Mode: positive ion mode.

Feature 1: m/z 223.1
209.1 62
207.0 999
Reads as siloxane background ion. This scan alone may not settle the call. Observed at 27.7 min. Collision energy 35.

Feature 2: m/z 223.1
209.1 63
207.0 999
Reads as siloxane background ion. This scan alone may not settle the call. Observed at 26.9 min. Collision energy 35.

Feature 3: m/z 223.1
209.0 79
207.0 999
Reads as siloxane background ion. This scan alone may not settle the call. Observed at 27.4 min. Collision energy 35.

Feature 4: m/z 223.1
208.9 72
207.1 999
Reads as siloxane background ion. This scan alone may not settle the call. The spectrum may be mixed. Observed at 26.3 min. Collision energy 35.

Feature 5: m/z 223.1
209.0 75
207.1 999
Reads as siloxane background ion. This scan alone may not settle the call. Observed at 27.6 min. Collision energy 35.

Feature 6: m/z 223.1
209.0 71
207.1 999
Reads as siloxane background ion. This scan alone may not settle the call. Observed at 27.0 min. Collision energy 35.

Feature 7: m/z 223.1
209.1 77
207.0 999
Reads as siloxane background ion. This scan alone may not settle the call. Observed at 27.5 min. Collision energy 35.

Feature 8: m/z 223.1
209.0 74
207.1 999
Reads as siloxane background ion. This scan alone may not settle the call. Observed at 27.4 min. Collision energy 35.

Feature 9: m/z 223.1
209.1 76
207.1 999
Reads as siloxane background ion. This scan alone may not settle the call. The spectrum may be mixed. Observed at 27.9 min. Collision energy 35.

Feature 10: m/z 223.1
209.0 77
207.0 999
Reads as siloxane background ion. This scan alone may not settle the call. Observed at 27.7 min. Collision energy 35.

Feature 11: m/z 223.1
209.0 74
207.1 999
Reads as siloxane background ion. This scan alone may not settle the call. Observed at 27.8 min. Collision energy 35.

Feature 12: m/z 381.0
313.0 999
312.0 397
Reads as inorganic or metal-containing ion. This scan alone may not settle the call. Observed at 26.4 min. Collision energy 35.

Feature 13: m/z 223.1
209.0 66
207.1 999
Reads as siloxane background ion. This scan alone may not settle the call. The spectrum may be mixed. Observed at 27.7 min. Collision energy 35.

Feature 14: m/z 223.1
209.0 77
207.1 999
Reads as siloxane background ion. This scan alone may not settle the call. The spectrum may be mixed. Observed at 27.3 min. Collision energy 35.

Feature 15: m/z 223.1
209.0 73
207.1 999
Reads as siloxane background ion. This scan alone may not settle the call. The spectrum may be mixed. Observed at 27.7 min. Collision energy 35.

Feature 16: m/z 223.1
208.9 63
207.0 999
Reads as siloxane background ion. This scan alone may not settle the call. The spectrum may be mixed. Observed at 26.7 min. Collision energy 35.

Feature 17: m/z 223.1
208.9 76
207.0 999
Reads as siloxane background ion. This scan alone may not settle the call. Observed at 27.8 min. Collision energy 35.

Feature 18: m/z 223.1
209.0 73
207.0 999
Reads as siloxane background ion. This scan alone may not settle the call. Observed at 27.6 min. Collision energy 35.

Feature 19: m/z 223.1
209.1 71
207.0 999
Reads as siloxane background ion. This scan alone may not settle the call. Observed at 27.1 min. Collision energy 35.

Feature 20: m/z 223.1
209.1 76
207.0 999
Reads as siloxane background ion. This scan alone may not settle the call. Observed at 27.4 min. Collision energy 35.

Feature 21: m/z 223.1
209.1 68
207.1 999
Reads as siloxane background ion. This scan alone may not settle the call. Observed at 26.4 min. Collision energy 35.

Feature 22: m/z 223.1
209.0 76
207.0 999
Reads as siloxane background ion. This scan alone may not settle the call. Observed at 26.9 min. Collision energy 35.

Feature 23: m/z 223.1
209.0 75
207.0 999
Reads as siloxane background ion. This scan alone may not settle the call. The spectrum may be mixed. Observed at 26.5 min. Collision energy 35.

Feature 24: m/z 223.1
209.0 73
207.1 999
Reads as siloxane background ion. This scan alone may not settle the call. The spectrum may be mixed. Observed at 27.2 min. Collision energy 35.

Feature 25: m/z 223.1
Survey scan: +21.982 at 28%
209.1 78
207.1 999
Reads as siloxane background ion. This scan alone may not settle the call. Observed at 27.2 min. Collision energy 35.

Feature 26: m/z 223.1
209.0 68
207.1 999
Reads as siloxane background ion. This scan alone may not settle the call. Observed at 27.1 min. Collision energy 35.

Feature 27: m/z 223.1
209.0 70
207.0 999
Reads as siloxane background ion. This scan alone may not settle the call. Observed at 27.5 min. Collision energy 35.

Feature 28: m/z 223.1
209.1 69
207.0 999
Reads as siloxane background ion. This scan alone may not settle the call. Observed at 27.6 min. Collision energy 35.

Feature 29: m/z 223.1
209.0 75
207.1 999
Reads as siloxane background ion. This scan alone may not settle the call. The spectrum may be mixed. Observed at 26.7 min. Collision energy 35.

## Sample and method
Instrument: LTQ-FT (Thermo Fisher Scientific)
This injection: blank or medium control
Title: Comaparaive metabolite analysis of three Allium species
